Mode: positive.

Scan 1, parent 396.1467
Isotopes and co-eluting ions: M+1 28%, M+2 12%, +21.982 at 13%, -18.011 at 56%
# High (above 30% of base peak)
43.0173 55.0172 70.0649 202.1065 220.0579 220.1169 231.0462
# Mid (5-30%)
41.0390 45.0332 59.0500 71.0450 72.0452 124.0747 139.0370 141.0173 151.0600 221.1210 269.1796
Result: Tentative composition C15H26NO11+. This scan alone may not settle the call. Confidence 0.80. Observed at 312 s. Energy setting: 20.
Peaks: 220.1169: C9H18NO5+; 202.1065: C9H16NO4+; 151.0600: C5H11O5+; 141.0173: C6H5O4+; 139.0370: C7H7O3+; 124.0747: C7H10NO+; 70.0649: C4H8N+; 55.0172: C3H3O+; 45.0332: C2H5O+; 43.0173: C2H3O+; 41.0390: C3H5+

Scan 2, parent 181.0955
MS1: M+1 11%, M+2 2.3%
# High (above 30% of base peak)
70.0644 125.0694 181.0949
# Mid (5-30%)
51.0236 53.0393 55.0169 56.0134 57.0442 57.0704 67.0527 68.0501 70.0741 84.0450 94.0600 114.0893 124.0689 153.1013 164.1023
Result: Tentative composition C9H13N2O2+. Confidence 0.88. Observed at 314 s. Energy setting: 20.
Peaks: 181.0949: C9H13N2O2+ (precursor); 153.1013: C8H13N2O+ (CO lost); 125.0694: C6H9N2O+ (C3H4O lost); 70.0644: C4H8N+; 67.0527: C5H7+; 57.0704: C4H9+; 57.0442: C2H5N2+; 56.0134: C2H2NO+; 55.0169: C3H3O+

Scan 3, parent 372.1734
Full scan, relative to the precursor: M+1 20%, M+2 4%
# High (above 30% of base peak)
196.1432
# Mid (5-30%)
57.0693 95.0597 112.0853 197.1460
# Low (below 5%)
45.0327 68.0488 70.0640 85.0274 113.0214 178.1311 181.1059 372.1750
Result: Losses from the precursor: C6H8O6 to 196.1432. Low-mass fragments fit 95.0597 C5H7N2+, 57.0693 C4H9+. Ranked ion formulas (unconfirmed): C16H26N3O7+ (score 0.30, explains 68%). Observed at 311 s. Energy setting: 20.

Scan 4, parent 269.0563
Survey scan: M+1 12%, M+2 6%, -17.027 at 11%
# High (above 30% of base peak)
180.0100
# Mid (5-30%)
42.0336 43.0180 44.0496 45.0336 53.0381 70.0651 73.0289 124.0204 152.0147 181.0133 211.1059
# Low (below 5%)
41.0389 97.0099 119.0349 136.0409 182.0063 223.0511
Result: Tentative composition C11H13N2O4S+. Confidence 0.62. Observed at 311 s. Energy setting: 20.
Peaks: 180.0100: C8H6NO2S+ (C3H7NO2 lost); 152.0147: C7H6NOS+; 124.0204: C6H6NS+; 73.0289: C3H5O2+; 70.0651: C4H8N+; 53.0381: C4H5+; 45.0336: C2H5O+; 44.0496: C2H6N+; 43.0180: C2H3O+; 42.0336: C2H4N+

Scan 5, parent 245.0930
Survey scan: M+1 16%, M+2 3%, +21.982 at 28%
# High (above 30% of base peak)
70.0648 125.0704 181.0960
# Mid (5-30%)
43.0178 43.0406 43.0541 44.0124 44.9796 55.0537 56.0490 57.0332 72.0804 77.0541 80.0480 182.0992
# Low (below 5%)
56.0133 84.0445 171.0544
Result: Tentative composition C10H17N2O3S+. Confidence 0.80. Observed at 312 s. Energy setting: 20.
Ranked candidates for C10H16N2O3S [M+H]+: Cyclo(L-Pro-OMet), C[S+]([O-])CCC1NC(=O)C2CCCN2C1=O, p=0.20; not listed, p=0.80
Peaks: 181.0960: C9H13N2O2+ (CH4OS lost); 125.0704: C6H9N2O+; 84.0445: C4H6NO+; 80.0480: C5H6N+; 72.0804: C4H10N+; 70.0648: C4H8N+; 57.0332: C3H5O+; 56.0490: C3H6N+; 56.0133: C2H2NO+; 55.0537: C4H7+; 44.9796: CHS+; 44.0124: CH2NO+; 43.0541: C3H7+; 43.0178: C2H3O+

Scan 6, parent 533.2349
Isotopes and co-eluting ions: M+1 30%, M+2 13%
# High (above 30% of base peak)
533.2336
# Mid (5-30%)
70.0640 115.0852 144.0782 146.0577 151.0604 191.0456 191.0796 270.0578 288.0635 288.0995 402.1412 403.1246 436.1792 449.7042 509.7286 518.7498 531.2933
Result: Low-mass fragments fit 151.0604 C6H7N4O+. Observed at 311 s. Energy setting: 20.

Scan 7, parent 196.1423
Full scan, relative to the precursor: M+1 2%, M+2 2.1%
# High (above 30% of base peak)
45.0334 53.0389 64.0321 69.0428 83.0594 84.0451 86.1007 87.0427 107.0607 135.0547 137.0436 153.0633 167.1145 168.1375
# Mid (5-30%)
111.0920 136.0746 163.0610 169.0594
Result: Low-mass fragments fit 168.1375 C10H18NO+, 136.0746 C8H10NO+, 83.0594 C4H7N2+, 45.0334 C2H5O+. Often a marker: 136.0746 (tyrosine immonium); isomers are possible. Observed at 312 s. Energy setting: 20.

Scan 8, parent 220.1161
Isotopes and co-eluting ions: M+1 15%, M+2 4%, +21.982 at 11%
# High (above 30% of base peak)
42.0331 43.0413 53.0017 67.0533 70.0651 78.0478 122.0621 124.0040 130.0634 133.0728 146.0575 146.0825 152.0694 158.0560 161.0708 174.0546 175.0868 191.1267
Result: Tentative composition C9H18NO5+. This scan alone may not settle the call. Observed at 314 s. Energy setting: 20.

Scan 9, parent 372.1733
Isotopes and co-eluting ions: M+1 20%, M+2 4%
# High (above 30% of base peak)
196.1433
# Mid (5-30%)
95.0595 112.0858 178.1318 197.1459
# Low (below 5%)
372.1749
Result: Losses from the precursor: C6H8O6 to 196.1433. Ranked ion formulas (unconfirmed): C16H26N3O7+ (score 0.75, explains 75%). If C16H26N3O7+: peaks explained: 196.1433 C10H18N3O+, 178.1318 C10H16N3+, 112.0858 C5H10N3+, 95.0595 C5H7N2+. Observed at 313 s. Energy setting: 20.

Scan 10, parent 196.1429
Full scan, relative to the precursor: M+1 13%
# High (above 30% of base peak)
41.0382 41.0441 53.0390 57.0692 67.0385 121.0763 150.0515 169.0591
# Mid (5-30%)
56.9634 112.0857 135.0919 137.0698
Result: Losses from the precursor: C3H9N to 137.0698. Low-mass fragments fit 137.0698 C7H9N2O+, 112.0857 C5H10N3+, 57.0692 C4H9+, 41.0382 C3H5+. Observed at 313 s. Energy setting: 20.

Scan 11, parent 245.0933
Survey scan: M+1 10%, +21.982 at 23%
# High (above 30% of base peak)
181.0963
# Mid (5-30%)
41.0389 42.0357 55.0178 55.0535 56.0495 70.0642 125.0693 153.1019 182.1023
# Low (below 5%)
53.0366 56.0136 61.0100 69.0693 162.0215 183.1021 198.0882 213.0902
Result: Tentative composition C10H17N2O3S+. Class: Carboxylic acids and derivatives. Confidence 0.65. Observed at 313 s. Energy setting: 20.
Ranked candidates for C10H16N2O3S [M+H]+: Cyclo(L-Pro-OMet), C[S+]([O-])CCC1NC(=O)C2CCCN2C1=O, p=0.34; CS(=O)CCN1CC(=O)N2CCCC2C1=O, p=0.05; not listed, p=0.61
Peaks: 181.0963: C9H13N2O2+ (CH4OS lost); 162.0215: C5H8NO3S+ (C5H9N lost); 153.1019: C8H13N2O+ (C2H4O2S lost); 125.0693: C6H9N2O+; 70.0642: C4H8N+; 69.0693: C5H9+; 61.0100: C2H5S+; 56.0495: C3H6N+; 56.0136: C2H2NO+; 55.0535: C4H7+; 55.0178: C3H3O+; 41.0389: C3H5+

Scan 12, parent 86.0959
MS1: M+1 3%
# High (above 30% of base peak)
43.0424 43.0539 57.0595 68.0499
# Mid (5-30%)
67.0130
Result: Tentative composition C5H12N+. This scan alone may not settle the call. Some main peaks are unassigned, so the spectrum may be mixed. Observed at 315 s. Energy setting: 20.

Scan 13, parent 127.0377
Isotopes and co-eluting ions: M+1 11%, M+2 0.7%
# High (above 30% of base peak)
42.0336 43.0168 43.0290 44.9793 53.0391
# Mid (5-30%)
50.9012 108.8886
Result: Tentative composition C6H7O3+. Confidence 0.66. Observed at 315 s. Energy setting: 20.
Peaks: 53.0391: C4H5+ (C2H2O3 lost); 43.0168: C2H3O+ (C4H4O2 lost)

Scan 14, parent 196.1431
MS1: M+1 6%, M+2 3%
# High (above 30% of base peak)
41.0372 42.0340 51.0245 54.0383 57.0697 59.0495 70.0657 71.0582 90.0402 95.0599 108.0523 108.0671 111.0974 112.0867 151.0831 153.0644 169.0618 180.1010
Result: Low-mass fragments fit 95.0599 C5H7N2+, 57.0697 C4H9+, 42.0340 C2H4N+. Observed at 312 s. Energy setting: 20.

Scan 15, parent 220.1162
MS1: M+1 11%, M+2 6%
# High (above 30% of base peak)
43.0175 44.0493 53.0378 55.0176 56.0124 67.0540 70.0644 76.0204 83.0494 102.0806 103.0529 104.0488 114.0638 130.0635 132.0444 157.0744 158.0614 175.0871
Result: Tentative composition C9H18NO5+. Confidence 0.66. Observed at 315 s. Energy setting: 20.
Peaks: 132.0444: C8H6NO+ (CH12O4 lost); 130.0635: C9H8N+ (H10O5 lost); 104.0488: C7H6N+; 103.0529: C8H7+; 83.0494: C5H7O+; 70.0644: C4H8N+; 67.0540: C5H7+; 56.0124: C2H2NO+; 55.0176: C3H3O+; 53.0378: C4H5+; 44.0493: C2H6N+; 43.0175: C2H3O+

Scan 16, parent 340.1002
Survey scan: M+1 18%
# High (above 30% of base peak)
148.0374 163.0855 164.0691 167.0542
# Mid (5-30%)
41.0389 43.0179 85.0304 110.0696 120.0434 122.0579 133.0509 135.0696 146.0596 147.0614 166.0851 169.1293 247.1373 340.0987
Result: Ion C15H18NO8+, likely [M+H]+ of C15H17NO8; structure open. This scan alone may not settle the call. Confidence 0.79. Observed at 314 s. Energy setting: 20.
Peaks: 340.0987: C15H18NO8+ (precursor); 167.0542: C5H11O6+; 166.0851: C9H12NO2+; 164.0691: C9H10NO2+; 148.0374: C8H6NO2+; 146.0596: C9H8NO+; 120.0434: C7H6NO+; 43.0179: C2H3O+; 41.0389: C3H5+

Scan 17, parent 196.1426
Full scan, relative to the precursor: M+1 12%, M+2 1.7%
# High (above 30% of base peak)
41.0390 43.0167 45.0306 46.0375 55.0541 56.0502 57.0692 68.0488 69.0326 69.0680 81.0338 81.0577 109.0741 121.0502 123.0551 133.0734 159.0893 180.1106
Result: Tentative composition C10H18N3O+. Observed at 315 s. Energy setting: 20.

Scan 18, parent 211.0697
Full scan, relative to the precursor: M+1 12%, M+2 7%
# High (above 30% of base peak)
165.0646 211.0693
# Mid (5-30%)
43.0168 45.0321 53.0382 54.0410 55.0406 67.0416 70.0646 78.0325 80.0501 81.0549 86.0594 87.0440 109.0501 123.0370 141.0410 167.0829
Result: Tentative composition C9H11N2O4+. Confidence 0.63. Observed at 311 s. Energy setting: 20.
Peaks: 211.0693: C9H11N2O4+ (precursor); 165.0646: C8H9N2O2+ (CH2O2 lost); 141.0410: C6H7NO3+•; 87.0440: C4H7O2+; 86.0594: C4H8NO+; 78.0325: C5H4N+; 70.0646: C4H8N+; 53.0382: C4H5+; 43.0168: C2H3O+

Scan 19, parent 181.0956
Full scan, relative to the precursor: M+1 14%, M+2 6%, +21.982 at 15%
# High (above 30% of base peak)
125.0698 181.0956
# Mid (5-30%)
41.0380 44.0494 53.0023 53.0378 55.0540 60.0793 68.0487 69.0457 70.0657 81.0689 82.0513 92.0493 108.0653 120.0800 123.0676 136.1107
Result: Tentative composition C9H13N2O2+. Confidence 0.87. Observed at 313 s. Energy setting: 20.
Peaks: 181.0956: C9H13N2O2+ (precursor); 125.0698: C6H9N2O+ (C3H4O lost); 123.0676: C7H9NO+•; 120.0800: C8H10N+ (CH3NO2 lost); 92.0493: C6H6N+ (C3H7NO2 lost); 81.0689: C6H9+; 68.0487: C4H6N+; 55.0540: C4H7+; 53.0378: C4H5+; 53.0023: C3HO+; 44.0494: C2H6N+; 41.0380: C3H5+

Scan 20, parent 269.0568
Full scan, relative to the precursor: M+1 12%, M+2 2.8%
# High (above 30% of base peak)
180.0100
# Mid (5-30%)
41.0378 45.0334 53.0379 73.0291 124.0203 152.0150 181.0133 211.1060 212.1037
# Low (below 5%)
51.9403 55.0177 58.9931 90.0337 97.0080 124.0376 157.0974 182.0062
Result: Tentative composition C11H13N2O4S+. Confidence 0.57. Observed at 311 s. Energy setting: 20.
Peaks: 180.0100: C8H6NO2S+ (C3H7NO2 lost); 152.0150: C7H6NOS+; 124.0376: C6H6NO2+; 124.0203: C6H6NS+; 90.0337: C6H4N+; 53.0379: C4H5+; 45.0334: C2H5O+; 41.0378: C3H5+

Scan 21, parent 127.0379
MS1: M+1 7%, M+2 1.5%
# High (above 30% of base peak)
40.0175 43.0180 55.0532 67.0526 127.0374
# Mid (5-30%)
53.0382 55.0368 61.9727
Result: Tentative composition C6H7O3+. Observed at 314 s. Energy setting: 20.

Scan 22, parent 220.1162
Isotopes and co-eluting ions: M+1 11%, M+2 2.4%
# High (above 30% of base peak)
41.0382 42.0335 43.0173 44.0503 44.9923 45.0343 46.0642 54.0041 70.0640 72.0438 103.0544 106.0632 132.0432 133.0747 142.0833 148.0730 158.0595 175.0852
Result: Tentative composition C9H18NO5+. This scan alone may not settle the call. Observed at 314 s. Energy setting: 20.

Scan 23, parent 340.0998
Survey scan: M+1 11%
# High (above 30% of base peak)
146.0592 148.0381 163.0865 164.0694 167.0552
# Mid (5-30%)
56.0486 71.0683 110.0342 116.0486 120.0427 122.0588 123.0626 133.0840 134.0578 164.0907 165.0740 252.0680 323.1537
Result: Ion C15H18NO8+, likely [M+H]+ of C15H17NO8; structure open. This scan alone may not settle the call. Confidence 0.79. Observed at 313 s. Energy setting: 20.
Peaks: 164.0694: C9H10NO2+; 148.0381: C8H6NO2+; 146.0592: C9H8NO+; 133.0840: C6H13O3+; 122.0588: C7H8NO+; 120.0427: C7H6NO+; 116.0486: C8H6N+; 56.0486: C3H6N+

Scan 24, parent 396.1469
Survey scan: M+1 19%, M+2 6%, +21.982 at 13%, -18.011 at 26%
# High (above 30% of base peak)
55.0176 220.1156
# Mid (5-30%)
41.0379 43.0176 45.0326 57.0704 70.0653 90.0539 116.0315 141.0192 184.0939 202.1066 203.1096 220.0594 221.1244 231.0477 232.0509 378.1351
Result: Tentative composition C15H26NO11+. This scan alone may not settle the call. Confidence 0.80. Observed at 313 s. Energy setting: 20.
Peaks: 231.0477: C9H11O7+; 220.1156: C9H18NO5+; 202.1066: C9H16NO4+; 90.0539: C3H8NO2+; 70.0653: C4H8N+; 57.0704: C4H9+; 55.0176: C3H3O+; 45.0326: C2H5O+; 43.0176: C2H3O+; 41.0379: C3H5+

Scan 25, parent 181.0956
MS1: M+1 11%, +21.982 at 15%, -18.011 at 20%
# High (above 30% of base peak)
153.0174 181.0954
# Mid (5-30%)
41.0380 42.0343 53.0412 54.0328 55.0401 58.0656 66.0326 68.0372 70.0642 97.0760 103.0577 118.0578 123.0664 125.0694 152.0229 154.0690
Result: Tentative composition C9H13N2O2+. This scan alone may not settle the call. Confidence 0.86. Observed at 312 s. Energy setting: 20.
Peaks: 181.0954: C9H13N2O2+ (precursor); 125.0694: C6H9N2O+ (C3H4O lost); 123.0664: C7H9NO+•; 97.0760: C5H9N2+ (C4H4O2 lost); 70.0642: C4H8N+; 66.0326: C4H4N+; 58.0656: C3H8N+; 54.0328: C3H4N+; 42.0343: C2H4N+; 41.0380: C3H5+

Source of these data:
Sample origin: Homo sapiens
Instrument: Bruker TIMS tof MS
This injection: extract: FASP residue (concentrate); material: urine; chromatography: Reversed phase; Bruker Intensity Solo 1.8 C18-2 (2.1 × 100 mm 1.8 μm 90 Å)
Data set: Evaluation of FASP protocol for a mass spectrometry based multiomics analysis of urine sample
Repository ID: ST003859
